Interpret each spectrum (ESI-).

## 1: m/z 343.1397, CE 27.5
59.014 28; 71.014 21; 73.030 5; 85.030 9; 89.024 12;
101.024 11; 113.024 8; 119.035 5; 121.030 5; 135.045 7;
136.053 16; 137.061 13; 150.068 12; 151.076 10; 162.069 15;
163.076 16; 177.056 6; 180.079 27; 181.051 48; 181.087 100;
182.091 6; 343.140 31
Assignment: Neutral losses: C6H10O5 to 181.087, C6H12O6 to 163.076. [M-H]- of C16H24O8; a weak lead is Cc1cc(OC2OC(CO)C(O)C(O)C2O)c(C(C)CO)cc1O or something close to it. Estimated probability 0.50.
Possible structures for C16H24O8 [M-H]- (probability): 0.26 Cc1cc(OC2OC(CO)C(O)C(O)C2O)c(C(C)CO)cc1O | 0.74 none of these

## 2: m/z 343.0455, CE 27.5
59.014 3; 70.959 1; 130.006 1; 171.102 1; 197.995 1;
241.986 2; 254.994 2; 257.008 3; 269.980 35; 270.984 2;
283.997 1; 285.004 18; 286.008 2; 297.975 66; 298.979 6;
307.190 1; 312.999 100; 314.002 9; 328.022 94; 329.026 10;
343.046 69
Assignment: Tentatively COc1cc2c(=O)oc3c(OC)c(O)cc4c(=O)oc(c1OC)c2c34 (C17H12O8, [M-H]-). Estimated probability 0.60.
Possible structures for C17H12O8 [M-H]- (probability): 0.60 COc1cc2c(=O)oc3c(OC)c(O)cc4c(=O)oc(c1OC)c2c34 | 0.06 COc1cc2oc(=O)c3c(OC)c(O)cc4oc(=O)c(c1OC)c2c43 | 0.05 COc1c(OC)c2oc(=O)c3cc(O)c(O)c4oc(=O)c(c1C)c2c43 | 0.03 COc1cc2c(=O)oc3c(OC)c(OC)cc4c(=O)oc(c1O)c2c34 | 0.26 none of these

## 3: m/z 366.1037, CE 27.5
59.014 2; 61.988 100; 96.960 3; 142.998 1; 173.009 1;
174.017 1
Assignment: Formula candidates: C13H20NO11- (90% of fragment height).

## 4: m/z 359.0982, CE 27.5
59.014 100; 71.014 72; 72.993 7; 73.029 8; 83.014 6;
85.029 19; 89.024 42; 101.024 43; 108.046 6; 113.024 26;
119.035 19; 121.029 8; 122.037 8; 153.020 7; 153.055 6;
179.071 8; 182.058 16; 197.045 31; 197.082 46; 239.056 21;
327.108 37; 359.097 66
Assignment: Neutral losses: C6H10O5 to 197.045. [M-H]- of C15H20O10; a weak lead is COc1cc(C(=O)OCC2OC(O)C(O)C(O)C2O)cc(OC)c1O or something close to it. Estimated probability 0.61.
Possible structures for C15H20O10 [M-H]- (probability): 0.61 COc1cc(C(=O)OCC2OC(O)C(O)C(O)C2O)cc(OC)c1O | 0.39 none of these

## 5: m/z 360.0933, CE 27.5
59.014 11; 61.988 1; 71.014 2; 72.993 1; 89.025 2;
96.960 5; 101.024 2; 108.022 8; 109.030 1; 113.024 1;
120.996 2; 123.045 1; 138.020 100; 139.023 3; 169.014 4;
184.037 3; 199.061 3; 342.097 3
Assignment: [M+CH3COO]- of C12H15NO8; a weak lead is p-Nitrophenyl-alpha-galactopyranoside, O=[N+]([O-])c1ccc(OC2OC(CO)C(O)C(O)C2O)cc1 or something close to it. Estimated probability 0.51.
Possible structures for C12H15NO8 [M+CH3COO]- (probability): 0.51 p-Nitrophenyl-alpha-galactopyranoside, O=[N+]([O-])c1ccc(OC2OC(CO)C(O)C(O)C2O)cc1 | 0.24 O=[N+]([O-])c1ccccc1OC1OC(CO)C(O)C(O)C1O | 0.25 none of these

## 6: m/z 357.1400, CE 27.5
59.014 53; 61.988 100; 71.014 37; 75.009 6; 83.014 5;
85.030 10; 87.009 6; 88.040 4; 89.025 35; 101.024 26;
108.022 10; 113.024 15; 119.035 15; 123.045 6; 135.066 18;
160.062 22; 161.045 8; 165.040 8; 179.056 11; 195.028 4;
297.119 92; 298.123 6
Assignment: Neutral losses: C2H4O2 to 297.119. The ion is C13H25O11-. Estimated probability 1.00.

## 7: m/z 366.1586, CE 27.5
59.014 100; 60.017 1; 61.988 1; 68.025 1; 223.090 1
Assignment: By mass alone: 59.014 C2H3O2-. Formula candidates: C18H25ClN3O3- (93% of fragment height).

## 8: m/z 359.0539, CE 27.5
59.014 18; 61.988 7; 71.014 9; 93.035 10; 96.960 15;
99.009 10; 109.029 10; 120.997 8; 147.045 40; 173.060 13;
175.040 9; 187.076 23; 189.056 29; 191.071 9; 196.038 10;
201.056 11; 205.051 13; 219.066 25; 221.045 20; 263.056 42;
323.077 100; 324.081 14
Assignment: Neutral losses: HCl to 323.077. C15H16ClO8-; most likely C15H16O8 as [M+Cl]-. No structure assigned. Estimated probability 0.85.

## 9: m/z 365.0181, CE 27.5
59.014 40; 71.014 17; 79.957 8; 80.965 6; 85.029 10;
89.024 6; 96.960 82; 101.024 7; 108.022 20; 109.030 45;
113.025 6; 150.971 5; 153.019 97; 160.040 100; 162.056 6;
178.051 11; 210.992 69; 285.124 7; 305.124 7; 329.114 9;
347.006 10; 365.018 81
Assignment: Best ion formula, uncertain: C12H13O11S-. Estimated probability 0.57.

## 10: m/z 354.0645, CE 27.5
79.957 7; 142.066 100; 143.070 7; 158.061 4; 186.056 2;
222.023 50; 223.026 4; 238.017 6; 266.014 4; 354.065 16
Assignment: Neutral losses: C5H8O4 to 222.023. By mass alone: 142.066 C10H8N-. Formula candidates: C15H16NO7S- (84% of fragment height).

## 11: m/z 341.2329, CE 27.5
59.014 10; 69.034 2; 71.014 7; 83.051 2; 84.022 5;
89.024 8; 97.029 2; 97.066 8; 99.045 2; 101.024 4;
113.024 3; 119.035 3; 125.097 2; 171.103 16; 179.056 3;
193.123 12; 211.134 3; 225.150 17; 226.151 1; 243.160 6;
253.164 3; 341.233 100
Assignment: Tentatively the lipid FA 18:2;O3 methyl ester (C19H34O5, [M-H]-). Estimated probability 0.59.

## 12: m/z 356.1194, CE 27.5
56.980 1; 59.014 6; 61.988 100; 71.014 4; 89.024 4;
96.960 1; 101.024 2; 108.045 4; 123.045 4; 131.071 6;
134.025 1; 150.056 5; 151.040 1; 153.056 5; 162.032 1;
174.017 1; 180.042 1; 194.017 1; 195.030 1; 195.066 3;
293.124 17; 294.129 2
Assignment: By mass alone: 131.071 C6H11O3-, 59.014 C2H3O2-. Formula candidates: C12H22NO11- (84% of fragment height).

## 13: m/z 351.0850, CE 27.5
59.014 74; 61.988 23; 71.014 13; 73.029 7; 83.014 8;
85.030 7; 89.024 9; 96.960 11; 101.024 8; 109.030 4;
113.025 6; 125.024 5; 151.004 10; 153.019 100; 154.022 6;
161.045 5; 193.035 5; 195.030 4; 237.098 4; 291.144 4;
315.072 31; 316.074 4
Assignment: By mass alone: 101.024 C4H5O3-, 89.024 C3H5O3-, 83.014 C4H3O2-, 71.014 C3H3O2-, 59.014 C2H3O2-. Formula candidates: C13H20O9P- (82% of fragment height).

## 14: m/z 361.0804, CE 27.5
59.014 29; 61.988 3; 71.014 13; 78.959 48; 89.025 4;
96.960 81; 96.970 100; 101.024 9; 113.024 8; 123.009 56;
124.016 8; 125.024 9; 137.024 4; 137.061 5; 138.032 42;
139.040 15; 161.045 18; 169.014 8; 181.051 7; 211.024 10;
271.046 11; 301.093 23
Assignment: By mass alone: 139.040 C7H7O3-, 125.024 C6H5O3-, 101.024 C4H5O3-, 71.014 C3H3O2-, 59.014 C2H3O2-.

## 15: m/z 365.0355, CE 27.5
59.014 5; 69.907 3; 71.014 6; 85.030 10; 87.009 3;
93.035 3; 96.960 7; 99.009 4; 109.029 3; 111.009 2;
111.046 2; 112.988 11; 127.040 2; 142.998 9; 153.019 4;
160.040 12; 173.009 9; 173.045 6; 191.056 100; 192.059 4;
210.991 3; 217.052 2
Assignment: By mass alone: 142.998 C5H3O5-, 85.030 C4H5O2-, 71.014 C3H3O2-.

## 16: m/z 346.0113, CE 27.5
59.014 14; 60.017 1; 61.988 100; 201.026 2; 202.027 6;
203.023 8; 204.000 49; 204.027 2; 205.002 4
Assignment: By mass alone: 59.014 C2H3O2-.

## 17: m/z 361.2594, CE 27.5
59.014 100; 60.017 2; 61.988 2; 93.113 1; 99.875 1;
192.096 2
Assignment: Best ion formula, uncertain: C19H37O6-. Estimated probability 0.87.

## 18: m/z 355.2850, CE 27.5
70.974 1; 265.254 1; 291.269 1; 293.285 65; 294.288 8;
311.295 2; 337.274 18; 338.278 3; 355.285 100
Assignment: Neutral losses: H2O to 337.274. [M-H]- of C21H40O4; a weak lead is Japanic acid, O=C(O)CCCCCCCCCCCCCCCCCCCC(=O)O or something close to it. Class: Fatty Acyls. Estimated probability 0.51.
Possible structures for C21H40O4 [M-H]- (probability): 0.39 Japanic acid, O=C(O)CCCCCCCCCCCCCCCCCCCC(=O)O | 0.61 none of these

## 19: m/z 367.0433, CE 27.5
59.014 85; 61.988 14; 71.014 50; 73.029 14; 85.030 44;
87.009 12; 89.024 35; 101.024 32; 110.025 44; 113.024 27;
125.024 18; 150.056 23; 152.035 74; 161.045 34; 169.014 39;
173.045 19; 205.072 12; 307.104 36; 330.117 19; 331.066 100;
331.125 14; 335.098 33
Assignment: Neutral losses: HCl to 331.066. Best ion formula, uncertain: C13H16ClO10-. Estimated probability 0.77.

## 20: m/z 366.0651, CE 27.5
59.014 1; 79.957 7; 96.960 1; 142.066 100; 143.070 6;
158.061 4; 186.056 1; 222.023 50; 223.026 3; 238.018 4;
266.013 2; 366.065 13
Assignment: Best ion formula, uncertain: C16H16NO7S-. Estimated probability 0.51.
Possible structures for C14H13NO5S [M+CH3COO]- (probability): 0.12 5-(3-oxobutanoylamino)naphthalene-1-sulfonic acid, CC(=O)CC(=O)Nc1cccc2c(S(=O)(=O)O)cccc12 | 0.88 none of these

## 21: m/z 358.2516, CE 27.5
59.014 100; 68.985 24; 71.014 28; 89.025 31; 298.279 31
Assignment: By mass alone: 89.025 C3H5O3-, 71.014 C3H3O2-, 59.014 C2H3O2-. Often a marker: 89.025 (lactate); isomers are possible.

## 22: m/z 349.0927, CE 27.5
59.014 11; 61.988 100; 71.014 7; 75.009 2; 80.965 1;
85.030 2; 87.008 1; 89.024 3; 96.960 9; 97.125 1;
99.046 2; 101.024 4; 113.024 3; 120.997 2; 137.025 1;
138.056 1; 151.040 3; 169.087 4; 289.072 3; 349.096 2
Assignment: By mass alone: 71.014 C3H3O2-, 59.014 C2H3O2-.

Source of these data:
Source given for the study: Camellia sinensis
Acquired on: Q Exactive
Dataset: Reference metabolome of Camellia sinensis, several tissues, redundant spectra removed
